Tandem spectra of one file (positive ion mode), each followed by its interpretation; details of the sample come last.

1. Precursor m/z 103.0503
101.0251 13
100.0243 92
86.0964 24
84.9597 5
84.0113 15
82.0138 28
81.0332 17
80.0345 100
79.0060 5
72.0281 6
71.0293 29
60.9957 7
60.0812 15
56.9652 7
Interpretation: Ion formula probably C3H7N2O2+. This spectrum alone may not be enough to confirm it. Much of the strong signal is not assigned to this ion. Retention 0.2 min.

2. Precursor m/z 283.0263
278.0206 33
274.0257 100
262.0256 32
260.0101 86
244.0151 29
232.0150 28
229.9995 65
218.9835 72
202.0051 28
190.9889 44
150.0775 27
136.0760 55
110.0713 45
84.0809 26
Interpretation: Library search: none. Formula: undetermined. Retention 0.3 min.

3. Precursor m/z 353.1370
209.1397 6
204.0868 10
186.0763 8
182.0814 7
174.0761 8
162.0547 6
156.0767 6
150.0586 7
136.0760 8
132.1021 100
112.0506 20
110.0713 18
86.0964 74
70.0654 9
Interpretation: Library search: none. Formula: undetermined. Small ions: 174.0761 C7H12NO4+, 156.0767 C6H10N3O2+, 136.0760 C8H10NO+, 132.1021 C6H14NO2+, 112.0506 C4H6N3O+, 110.0713 C5H8N3+, 86.0964 C5H12N+, 70.0654 C4H8N+. Possible markers: 110.0713 (histidine immonium), 86.0964 (leucine or isoleucine immonium). Retention 0.3 min.

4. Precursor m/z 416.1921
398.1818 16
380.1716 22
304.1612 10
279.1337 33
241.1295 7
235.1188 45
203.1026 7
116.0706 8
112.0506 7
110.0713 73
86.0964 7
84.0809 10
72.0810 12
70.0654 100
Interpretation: [M+H]+ of C20H25N5O5; a weak lead is NC(Cc1cnc[nH]1)C(=O)N1CCCC1C(=O)NC(Cc1ccc(O)cc1)C(=O)O or something close to it. Retention 0.4 min.
Ranked candidates for C20H25N5O5 [M+H]+: NC(Cc1cnc[nH]1)C(=O)N1CCCC1C(=O)NC(Cc1ccc(O)cc1)C(=O)O 0.68; O=C(O)C(Cc1ccc(O)cc1)NC(=O)C(Cc1cnc[nH]1)NC(=O)C1CCCN1 0.03; other 0.29
Peak formulas, by exact mass: 398.1818 = C20H24N5O4+ loss of H2O; 380.1716 = C20H22N5O3+ loss of 2 H2O; 279.1337 = C14H19N2O4+ loss of C6H7N3O; 241.1295 = C10H17N4O3+ loss of C10H9NO2; 235.1188 = C11H15N4O2+ loss of C9H11NO3; 203.1026 = C8H15N2O4+; 116.0706 = C5H10NO2+; 112.0506 = C4H6N3O+; 110.0713 = C5H8N3+; 86.0964 = C5H12N+; 84.0809 = C5H10N+; 72.0810 = C4H10N+; 70.0654 = C4H8N+

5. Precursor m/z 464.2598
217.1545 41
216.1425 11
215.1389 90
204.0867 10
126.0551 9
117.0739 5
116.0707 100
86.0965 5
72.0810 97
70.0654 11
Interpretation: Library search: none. Formula candidates: C20H38N3O9+ (score 0.23, explains 90%). Small ions: 126.0551 C6H8NO2+, 116.0707 C5H10NO2+, 86.0965 C5H12N+, 72.0810 C4H10N+, 70.0654 C4H8N+. Retention 0.5 min.

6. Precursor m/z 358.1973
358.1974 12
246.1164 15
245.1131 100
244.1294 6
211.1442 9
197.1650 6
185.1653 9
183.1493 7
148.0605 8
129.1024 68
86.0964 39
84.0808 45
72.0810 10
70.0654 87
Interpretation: [M+H]+ of C16H27N3O6; a weak lead is Ile-Pro-Glu, CCC(C)C(N)C(=O)N1CCCC1C(=O)NC(CCC(=O)O)C(=O)O or something close to it. Retention 0.7 min.
Ranked candidates for C16H27N3O6 [M+H]+: Ile-Pro-Glu, CCC(C)C(N)C(=O)N1CCCC1C(=O)NC(CCC(=O)O)C(=O)O 0.08; Leu-Pro-Glu, CC(C)CC(N)C(=O)N1CCCC1C(=O)NC(CCC(=O)O)C(=O)O 0.04; other 0.88
Peak formulas, by exact mass: 358.1974 = precursor; 245.1131 = C10H17N2O5+ loss of C6H11NO; 244.1294 = C10H18N3O4+ loss of C6H10O2; 211.1442 = C11H19N2O2+ loss of C5H9NO4; 197.1650 = C11H21N2O+ loss of C5H7NO5; 185.1653 = C10H21N2O+ loss of C6H7NO5; 183.1493 = C10H19N2O+ loss of C6H9NO5; 148.0605 = C5H10NO4+; 129.1024 = C6H13N2O+; 86.0964 = C5H12N+; 84.0808 = C5H10N+; 72.0810 = C4H10N+; 70.0654 = C4H8N+

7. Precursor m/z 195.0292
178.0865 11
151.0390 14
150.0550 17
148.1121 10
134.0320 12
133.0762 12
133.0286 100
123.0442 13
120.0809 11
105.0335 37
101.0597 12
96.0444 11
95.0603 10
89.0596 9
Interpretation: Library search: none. Formula candidates: C9H7O5+ (score 0.23, explains 39%). Precursor loses CO2 to 151.0390. Small ions: 123.0442 C7H7O2+. Retention 0.7 min.

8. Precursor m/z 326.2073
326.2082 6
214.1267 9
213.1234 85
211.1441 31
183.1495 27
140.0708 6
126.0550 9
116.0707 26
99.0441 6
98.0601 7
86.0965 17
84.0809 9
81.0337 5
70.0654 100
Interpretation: [M+H]+ of C16H27N3O4; a weak lead is Ile-Pro-Pro, CCC(C)C(N)C(=O)N1CCCC1C(=O)N1CCCC1C(=O)O or something close to it. Likely class: Polypeptides. Retention 0.8 min.
Ranked candidates for C16H27N3O4 [M+H]+: Ile-Pro-Pro, CCC(C)C(N)C(=O)N1CCCC1C(=O)N1CCCC1C(=O)O 0.55; Leu-Pro-Pro, CC(C)CC(N)C(=O)N1CCCC1C(=O)N1CCCC1C(=O)O 0.13; other 0.32
Peak formulas, by exact mass: 326.2082 = precursor; 213.1234 = C10H17N2O3+ loss of C6H11NO; 211.1441 = C11H19N2O2+ loss of C5H9NO2; 183.1495 = C10H19N2O+ loss of C6H9NO3; 140.0708 = C7H10NO2+ loss of C9H18N2O2; 126.0550 = C6H8NO2+; 116.0707 = C5H10NO2+; 99.0441 = C5H7O2+; 98.0601 = C5H8NO+; 86.0965 = C5H12N+; 84.0809 = C5H10N+; 81.0337 = C5H5O+; 70.0654 = C4H8N+

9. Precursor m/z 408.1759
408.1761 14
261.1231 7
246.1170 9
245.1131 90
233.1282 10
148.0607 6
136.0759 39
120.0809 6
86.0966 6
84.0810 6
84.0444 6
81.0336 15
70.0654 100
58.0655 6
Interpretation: Likely Tyr-Pro-Glu, NC(Cc1ccc(O)cc1)C(=O)N1CCCC1C(=O)NC(CCC(=O)O)C(=O)O or a close isomer (C19H25N3O7, [M+H]+). Likely class: Polypeptides. Retention 0.8 min.
Ranked candidates for C19H25N3O7 [M+H]+: Tyr-Pro-Glu, NC(Cc1ccc(O)cc1)C(=O)N1CCCC1C(=O)NC(CCC(=O)O)C(=O)O 0.75; other 0.25
Peak formulas, by exact mass: 408.1761 = precursor; 261.1231 = C14H17N2O3+ loss of C5H9NO4; 245.1131 = C10H17N2O5+ loss of C9H9NO2; 233.1282 = C13H17N2O2+ loss of C6H9NO5; 148.0607 = C5H10NO4+; 136.0759 = C8H10NO+; 120.0809 = C8H10N+; 86.0966 = C5H12N+; 84.0810 = C5H10N+; 84.0444 = C4H6NO+; 81.0336 = C5H5O+; 70.0654 = C4H8N+; 58.0655 = C3H8N+

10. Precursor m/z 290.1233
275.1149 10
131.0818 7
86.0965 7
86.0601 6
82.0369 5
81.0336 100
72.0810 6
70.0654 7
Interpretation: Likely formula C12H16O7 ([M+NH4]+, ion C12H20NO7+). Retention 0.9 min.
Peak formulas, by exact mass: 81.0336 = C5H5O+

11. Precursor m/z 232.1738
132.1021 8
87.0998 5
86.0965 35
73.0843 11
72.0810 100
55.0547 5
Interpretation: [M+H]+ of C11H22N2O3; a weak lead is ValylIsoleucine, CCC(C)C(NC(=O)C(N)C(C)C)C(=O)O or something close to it. Likely class: Carboxylic acids and derivatives. The selected precursor is its M+1 isotope peak. Retention 0.9 min.

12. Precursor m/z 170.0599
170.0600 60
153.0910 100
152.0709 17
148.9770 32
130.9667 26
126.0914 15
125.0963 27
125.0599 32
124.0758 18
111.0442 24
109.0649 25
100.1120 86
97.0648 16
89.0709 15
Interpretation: Ion formula C11H8NO+; adduct and structure open. This ion alone may not settle the call. Much of the strong signal is not assigned to this ion. Retention 1.0 min.

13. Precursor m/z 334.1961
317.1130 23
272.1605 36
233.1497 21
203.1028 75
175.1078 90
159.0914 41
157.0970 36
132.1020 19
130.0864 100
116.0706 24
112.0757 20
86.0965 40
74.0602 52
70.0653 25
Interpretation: [M+H]+ of C14H27N3O6; a weak lead is Thr-Thr-Leu, CC(C)CC(NC(=O)C(NC(=O)C(N)C(C)O)C(C)O)C(=O)O or something close to it. Retention 1.1 min.
Ranked candidates for C14H27N3O6 [M+H]+: Thr-Thr-Leu, CC(C)CC(NC(=O)C(NC(=O)C(N)C(C)O)C(C)O)C(=O)O 0.15; Thr-Thr-Ile, CCC(C)C(NC(=O)C(NC(=O)C(N)C(C)O)C(C)O)C(=O)O 0.11; other 0.74
Peak formulas, by exact mass: 272.1605 = C12H22N3O4+ loss of C2H6O2; 233.1497 = C10H21N2O4+ loss of C4H7NO2; 203.1028 = C8H15N2O4+ loss of C6H13NO2; 175.1078 = C7H15N2O3+ loss of C7H13NO3; 159.0914 = C10H11N2+ loss of C4H17NO6; 157.0970 = C7H13N2O2+ loss of C7H15NO4; 132.1020 = C6H14NO2+; 130.0864 = C6H12NO2+; 116.0706 = C5H10NO2+; 112.0757 = C6H10NO+; 86.0965 = C5H12N+; 74.0602 = C3H8NO+; 70.0653 = C4H8N+

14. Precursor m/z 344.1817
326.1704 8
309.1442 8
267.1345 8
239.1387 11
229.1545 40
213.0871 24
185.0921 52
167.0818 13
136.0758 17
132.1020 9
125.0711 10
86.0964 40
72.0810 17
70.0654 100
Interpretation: [M+H]+ of C15H25N3O6; a weak lead is Asp-Pro-Ile, CCC(C)C(NC(=O)C1CCCN1C(=O)C(N)CC(=O)O)C(=O)O or something close to it. Retention 1.2 min.
Ranked candidates for C15H25N3O6 [M+H]+: Asp-Pro-Ile, CCC(C)C(NC(=O)C1CCCN1C(=O)C(N)CC(=O)O)C(=O)O 0.24; Asp-Pro-Leu, CC(C)CC(NC(=O)C1CCCN1C(=O)C(N)CC(=O)O)C(=O)O 0.16; other 0.60
Peak formulas, by exact mass: 326.1704 = C15H24N3O5+ loss of H2O; 309.1442 = C15H21N2O5+ loss of H2O + NH3; 267.1345 = C13H19N2O4+ loss of C2H7NO2; 239.1387 = C12H19N2O3+ loss of C3H7NO3; 229.1545 = C11H21N2O3+ loss of C4H5NO3; 213.0871 = C9H13N2O4+ loss of C6H13NO2; 185.0921 = C8H13N2O3+ loss of C7H13NO3; 167.0818 = C8H11N2O2+ loss of C7H15NO4; 136.0758 = C8H10NO+; 132.1020 = C6H14NO2+; 125.0711 = C6H9N2O+; 86.0964 = C5H12N+; 72.0810 = C4H10N+; 70.0654 = C4H8N+

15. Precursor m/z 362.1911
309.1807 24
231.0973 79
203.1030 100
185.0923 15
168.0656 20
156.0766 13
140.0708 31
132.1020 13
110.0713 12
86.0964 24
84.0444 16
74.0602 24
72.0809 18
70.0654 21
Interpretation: [M+H]+ of C15H27N3O7; a weak lead is Thr-Glu-Ile, CCC(C)C(NC(=O)C(CCC(=O)O)NC(=O)C(N)C(C)O)C(=O)O or something close to it. Likely class: Polypeptides. Retention 1.2 min.
Ranked candidates for C15H27N3O7 [M+H]+: Thr-Glu-Leu, CC(C)CC(NC(=O)C(CCC(=O)O)NC(=O)C(N)C(C)O)C(=O)O 0.25; Thr-Glu-Ile, CCC(C)C(NC(=O)C(CCC(=O)O)NC(=O)C(N)C(C)O)C(=O)O 0.09; other 0.66
Peak formulas, by exact mass: 231.0973 = C9H15N2O5+ loss of C6H13NO2; 203.1030 = C8H15N2O4+ loss of C7H13NO3; 185.0923 = C8H13N2O3+ loss of C7H15NO4; 168.0656 = C8H10NO3+ loss of C7H18N2O4; 156.0766 = C6H10N3O2+; 140.0708 = C7H10NO2+; 132.1020 = C6H14NO2+; 110.0713 = C5H8N3+; 86.0964 = C5H12N+; 84.0444 = C4H6NO+; 74.0602 = C3H8NO+; 72.0809 = C4H10N+; 70.0654 = C4H8N+

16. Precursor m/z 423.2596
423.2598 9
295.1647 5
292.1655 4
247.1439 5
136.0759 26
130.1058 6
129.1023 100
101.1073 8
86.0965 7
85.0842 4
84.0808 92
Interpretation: Likely formula C21H34N4O5 ([M+H]+, ion C21H35N4O5+). Likely class: Polypeptides. Retention 1.3 min.
Ranked candidates for C21H34N4O5 [M+H]+: Lys-Tyr-Leu, CC(C)CC(NC(=O)C(Cc1ccc(O)cc1)NC(=O)C(N)CCCCN)C(=O)O 0.30; Lys-Tyr-Ile, CCC(C)C(NC(=O)C(Cc1ccc(O)cc1)NC(=O)C(N)CCCCN)C(=O)O 0.14; other 0.56
Peak formulas, by exact mass: 423.2598 = precursor; 295.1647 = C15H23N2O4+ loss of C6H12N2O; 292.1655 = C15H22N3O3+ loss of C6H13NO2; 247.1439 = C14H19N2O2+ loss of C7H16N2O3; 136.0759 = C8H10NO+; 129.1023 = C6H13N2O+; 101.1073 = C5H13N2+; 86.0965 = C5H12N+; 84.0808 = C5H10N+

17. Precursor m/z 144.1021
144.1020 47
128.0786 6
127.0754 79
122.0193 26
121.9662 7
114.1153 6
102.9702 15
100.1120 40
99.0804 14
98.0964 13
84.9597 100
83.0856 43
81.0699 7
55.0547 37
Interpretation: Ion formula probably C7H14NO2+. Retention 1.5 min.
Peak formulas, by exact mass: 144.1020 = precursor; 127.0754 = C7H11O2+ loss of NH3; 100.1120 = C6H14N+ loss of CO2; 99.0804 = C6H11O+ loss of CH3NO; 98.0964 = C6H12N+ loss of CH2O2; 83.0856 = C6H11+ loss of CH3NO2; 81.0699 = C6H9+ loss of CH5NO2; 55.0547 = C4H7+ loss of C3H7NO2

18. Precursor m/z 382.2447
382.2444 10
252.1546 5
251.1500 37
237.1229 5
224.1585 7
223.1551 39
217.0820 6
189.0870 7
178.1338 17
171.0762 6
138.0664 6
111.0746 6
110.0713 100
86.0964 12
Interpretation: [M+H]+ of C18H31N5O4; a weak lead is CCC(C)C(NC(=O)C(NC(=O)C(N)Cc1cnc[nH]1)C(C)CC)C(=O)O or something close to it. Likely class: Polypeptides. Retention 1.6 min.
Ranked candidates for C18H31N5O4 [M+H]+: CC(C)CC(NC(=O)C(CC(C)C)NC(=O)C(N)Cc1cnc[nH]1)C(=O)O 0.16; CCC(C)C(NC(=O)C(CC(C)C)NC(=O)C(N)Cc1cnc[nH]1)C(=O)O 0.08; CCC(C)C(NC(=O)C(NC(=O)C(N)Cc1cnc[nH]1)C(C)CC)C(=O)O 0.08; CCC(C)C(NC(=O)C(N)Cc1cnc[nH]1)C(=O)NC(CC(C)C)C(=O)O 0.06; other 0.62
Peak formulas, by exact mass: 382.2444 = precursor; 251.1500 = C12H19N4O2+ loss of C6H13NO2; 237.1229 = C12H17N2O3+ loss of C6H15N3O; 223.1551 = C11H19N4O+ loss of C7H13NO3; 189.0870 = C7H13N2O4+ loss of C11H19N3; 178.1338 = C10H16N3+; 171.0762 = C7H11N2O3+; 138.0664 = C6H8N3O+; 110.0713 = C5H8N3+; 86.0964 = C5H12N+

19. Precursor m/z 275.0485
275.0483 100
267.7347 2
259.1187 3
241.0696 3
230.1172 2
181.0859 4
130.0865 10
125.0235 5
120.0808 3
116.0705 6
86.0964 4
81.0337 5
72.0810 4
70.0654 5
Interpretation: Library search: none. Formula candidates: C7H12N2NaO8+ (score 0.20, explains 59%). Small ions: 81.0337 C5H5O+, 72.0810 C4H10N+, 70.0654 C4H8N+. Possible markers: 70.0654 (proline immonium). Retention 1.7 min.

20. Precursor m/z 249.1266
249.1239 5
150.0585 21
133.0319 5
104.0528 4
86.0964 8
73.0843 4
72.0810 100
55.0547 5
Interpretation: Likely formula C10H20N2O3S ([M+H]+, ion C10H21N2O3S+). Likely class: Carboxylic acids and derivatives. Retention 1.8 min.
Ranked candidates for C10H20N2O3S [M+H]+: CSCCC(NC(=O)C(N)C(C)C)C(=O)O 0.30; other 0.70
Peak formulas, by exact mass: 249.1239 = precursor; 150.0585 = C5H12NO2S+ loss of C5H9NO; 133.0319 = C5H9O2S+ loss of C5H12N2O; 104.0528 = C4H10NS+ loss of C6H11NO3; 86.0964 = C5H12N+ loss of C5H9NO3S; 72.0810 = C4H10N+ loss of C6H11NO3S; 55.0547 = C4H7+ loss of C6H14N2O3S

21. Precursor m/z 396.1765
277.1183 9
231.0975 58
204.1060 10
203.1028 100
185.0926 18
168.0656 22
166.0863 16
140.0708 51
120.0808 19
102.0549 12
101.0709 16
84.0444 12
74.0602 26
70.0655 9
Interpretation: [M+H]+ of C18H25N3O7; a weak lead is Thr-Glu-Phe, CC(O)C(N)C(=O)NC(CCC(=O)O)C(=O)NC(Cc1ccccc1)C(=O)O or something close to it. Likely class: Carboxylic acids and derivatives. Retention 1.9 min.
Ranked candidates for C18H25N3O7 [M+H]+: Thr-Glu-Phe, CC(O)C(N)C(=O)NC(CCC(=O)O)C(=O)NC(Cc1ccccc1)C(=O)O 0.66; Glu-Thr-Phe, CC(O)C(NC(=O)C(N)CCC(=O)O)C(=O)NC(Cc1ccccc1)C(=O)O 0.07; other 0.27
Peak formulas, by exact mass: 277.1183 = C14H17N2O4+ loss of C4H9NO3; 231.0975 = C9H15N2O5+ loss of C9H11NO2; 203.1028 = C8H15N2O4+ loss of C10H11NO3; 185.0926 = C8H13N2O3+; 168.0656 = C8H10NO3+; 166.0863 = C9H12NO2+; 140.0708 = C7H10NO2+; 120.0808 = C8H10N+; 102.0549 = C4H8NO2+; 101.0709 = C4H9N2O+; 84.0444 = C4H6NO+; 74.0602 = C3H8NO+; 70.0655 = C4H8N+

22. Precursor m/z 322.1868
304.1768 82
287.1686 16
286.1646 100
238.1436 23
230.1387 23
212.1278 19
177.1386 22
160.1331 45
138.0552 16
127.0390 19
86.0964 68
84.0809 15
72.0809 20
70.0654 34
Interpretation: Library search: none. Formula: undetermined. Precursor loses H2O to 304.1768, C6H10O5 to 160.1331. Small ions: 160.1331 C8H18NO2+, 86.0964 C5H12N+, 84.0809 C5H10N+, 72.0809 C4H10N+, 70.0654 C4H8N+. Possible markers: 86.0964 (leucine or isoleucine immonium), 70.0654 (proline immonium). Retention 2.0 min.

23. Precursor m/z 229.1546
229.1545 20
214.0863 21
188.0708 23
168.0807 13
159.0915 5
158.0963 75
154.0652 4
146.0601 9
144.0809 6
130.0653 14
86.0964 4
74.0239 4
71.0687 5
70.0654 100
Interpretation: Ion formula C11H21N2O3+; adduct and structure open. This scan alone may not settle the call. Retention 2.0 min.
Ranked candidates: isoproterenol, CC(C)NCC(O)c1ccc(O)c(O)c1 as [M+NH4]+ 0.30; 2-[[2-[1-(aminomethyl)cyclohexyl]acetyl]amino]acetic acid, NCC1(CC(=O)NCC(=O)O)CCCCC1 as [M+H]+ (in silico) 0.04; 2-[1-[[(2-aminoacetyl)amino]methyl]cyclohexyl]acetic acid, NCC(=O)NCC1(CC(=O)O)CCCCC1 as [M+H]+ 0.03; other 0.63
Peak formulas, by exact mass: 229.1545 = precursor; 159.0915 = C10H11N2+ loss of CH10O3; 158.0963 = C11H12N+ loss of H9NO3; 144.0809 = C10H10N+ loss of CH11NO3; 130.0653 = C9H8N+ loss of C2H13NO3; 86.0964 = C5H12N+ loss of C6H9NO3; 74.0239 = C2H4NO2+ loss of C9H17NO; 70.0654 = C4H8N+ loss of C7H13NO3

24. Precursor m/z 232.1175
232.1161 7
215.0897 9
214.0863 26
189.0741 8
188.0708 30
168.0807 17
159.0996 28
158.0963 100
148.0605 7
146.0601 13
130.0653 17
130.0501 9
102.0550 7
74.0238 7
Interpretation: Ion formula C10H18NO5+; adduct and structure open. This scan alone may not settle the call. Much of the strong signal is not assigned to this ion. Retention 2.0 min.

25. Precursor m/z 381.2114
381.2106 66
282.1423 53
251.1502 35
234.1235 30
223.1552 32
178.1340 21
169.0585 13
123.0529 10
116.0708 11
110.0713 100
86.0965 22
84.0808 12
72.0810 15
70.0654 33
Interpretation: Likely formula C16H30N4O5 ([M+Na]+, ion C16H30N4NaO5+). Retention 2.1 min.
Ranked candidates for C16H30N4O5 [M+Na]+: Ile-Gln-Val, CCC(C)C(N)C(=O)NC(CCC(N)=O)C(=O)NC(C(=O)O)C(C)C 0.14; Leu-Gln-Val, CC(C)CC(N)C(=O)NC(CCC(N)=O)C(=O)NC(C(=O)O)C(C)C 0.03; other 0.83
Peak formulas, by exact mass: 381.2106 = precursor; 282.1423 = C11H21N3NaO4+ loss of C5H9NO; 251.1502 = C12H19N4O2+ loss of C4H11NaO3; 223.1552 = C11H19N4O+ loss of C5H11NaO4; 178.1340 = C10H16N3+; 169.0585 = C5H10N2NaO3+; 123.0529 = C4H8N2NaO+; 116.0708 = C5H10NO2+; 110.0713 = C5H8N3+; 86.0965 = C5H12N+; 84.0808 = C5H10N+; 72.0810 = C4H10N+; 70.0654 = C4H8N+

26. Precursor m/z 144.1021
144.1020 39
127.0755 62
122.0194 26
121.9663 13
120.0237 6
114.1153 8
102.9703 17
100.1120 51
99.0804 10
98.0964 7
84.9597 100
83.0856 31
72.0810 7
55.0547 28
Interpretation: Ion formula probably C7H14NO2+. Retention 2.1 min.
Peak formulas, by exact mass: 144.1020 = precursor; 127.0755 = C7H11O2+ loss of NH3; 100.1120 = C6H14N+ loss of CO2; 99.0804 = C6H11O+ loss of CH3NO; 98.0964 = C6H12N+ loss of CH2O2; 83.0856 = C6H11+ loss of CH3NO2; 72.0810 = C4H10N+ loss of C3H4O2; 55.0547 = C4H7+ loss of C3H7NO2

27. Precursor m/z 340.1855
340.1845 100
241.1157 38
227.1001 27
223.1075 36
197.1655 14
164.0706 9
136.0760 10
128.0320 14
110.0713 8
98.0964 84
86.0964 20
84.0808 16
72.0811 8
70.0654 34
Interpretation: Likely formula C14H27N3O5 ([M+Na]+, ion C14H27N3NaO5+). Likely class: Carboxylic acids and derivatives. This ion alone may not settle the call. Retention 2.1 min.
Peak formulas, by exact mass: 340.1845 = precursor; 241.1157 = C9H18N2NaO4+ loss of C5H9NO; 227.1001 = C8H16N2NaO4+ loss of C6H11NO; 223.1075 = C11H15N2O3+ loss of C3H12NNaO2; 197.1655 = C11H21N2O+ loss of C3H6NNaO4; 164.0706 = C9H10NO2+ loss of C5H17N2NaO3; 136.0760 = C8H10NO+; 128.0320 = C3H7NNaO3+; 110.0713 = C5H8N3+; 98.0964 = C6H12N+; 86.0964 = C5H12N+; 84.0808 = C5H10N+; 72.0811 = C4H10N+; 70.0654 = C4H8N+

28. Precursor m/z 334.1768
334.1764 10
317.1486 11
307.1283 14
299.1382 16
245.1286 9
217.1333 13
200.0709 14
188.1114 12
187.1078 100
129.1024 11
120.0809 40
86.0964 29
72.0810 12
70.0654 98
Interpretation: Likely Phe-Pro-Ala, CC(NC(=O)C1CCCN1C(=O)C(N)Cc1ccccc1)C(=O)O or a close isomer (C17H23N3O4, [M+H]+). Likely class: Polypeptides. Retention 2.2 min.
Ranked candidates for C17H23N3O4 [M+H]+: Phe-Pro-Ala, CC(NC(=O)C1CCCN1C(=O)C(N)Cc1ccccc1)C(=O)O 0.73; other 0.27
Peak formulas, by exact mass: 334.1764 = precursor; 317.1486 = C17H21N2O4+ loss of NH3; 299.1382 = C17H19N2O3+ loss of H2O + NH3; 245.1286 = C14H17N2O2+ loss of C3H7NO2; 217.1333 = C13H17N2O+ loss of C4H7NO3; 200.0709 = C12H10NO2+ loss of C5H14N2O2; 187.1078 = C8H15N2O3+ loss of C9H9NO; 129.1024 = C6H13N2O+; 120.0809 = C8H10N+; 86.0964 = C5H12N+; 72.0810 = C4H10N+; 70.0654 = C4H8N+

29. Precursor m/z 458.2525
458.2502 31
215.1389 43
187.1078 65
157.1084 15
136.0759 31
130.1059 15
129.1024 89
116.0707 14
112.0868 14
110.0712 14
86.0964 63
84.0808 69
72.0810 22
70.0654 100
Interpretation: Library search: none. Formula: undetermined. Small ions: 157.1084 C6H13N4O+, 136.0759 C8H10NO+, 129.1024 C6H13N2O+, 116.0707 C5H10NO2+, 112.0868 C5H10N3+, 110.0712 C5H8N3+, 86.0964 C5H12N+, 84.0808 C5H10N+, 72.0810 C4H10N+, 70.0654 C4H8N+. Possible markers: 136.0759 (tyrosine immonium), 86.0964 (leucine or isoleucine immonium), 84.0808 (lysine or pipecolate immonium). Retention 2.2 min.

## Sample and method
Organism or sample type: Homo sapiens
Mass spectrometer: Q Exactive
Clinical group: schizophrenia
Material: stool
Method: positive mode, Q Exactive
Data set: Schizophrenia and aging study
Keywords: Metabolomics, Stool, LC/MS
